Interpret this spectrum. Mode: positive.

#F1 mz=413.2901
121.1011 | 1.000 (C9H13+)
149.1325 | 0.836 (C11H17+)
139.1117 | 0.822 (C9H15O+)
277.1796 | 0.803
123.1168 | 0.772 (C9H15+)
109.1012 | 0.731 (C8H13+)
167.1430 | 0.687 (C11H19O+)
207.1742 | 0.582 (C14H23O+)
189.1636 | 0.512 (C14H21+)
123.0803 | 0.502
161.1325 | 0.496 (C12H17+)
107.0854 | 0.465 (C8H11+)
341.2475 | 0.461 (C23H33O2+ (loss of H8O4))
179.1432 | 0.417 (C12H19O+)
359.2581 | 0.368 (C23H35O3+ (loss of 3 H2O))
197.1536 | 0.356 (C12H21O2+)
147.1168 | 0.350 (C11H15+)
133.1011 | 0.349 (C10H13+)
Call: Ion formula probably C23H41O6+. Another ion of the same compound would help confirm this. Estimated probability 0.65. Retention time: 353 s.

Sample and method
Organism or sample type: Streptomyces sp.
Acquired on: Q Exactive
Study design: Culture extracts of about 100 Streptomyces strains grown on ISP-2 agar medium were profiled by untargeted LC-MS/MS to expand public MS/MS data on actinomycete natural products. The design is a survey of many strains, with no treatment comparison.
Extract: methanol
Time: 14 days
Material: culture extract
Method: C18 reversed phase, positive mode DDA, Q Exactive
Medium: ISP-2 agar
Data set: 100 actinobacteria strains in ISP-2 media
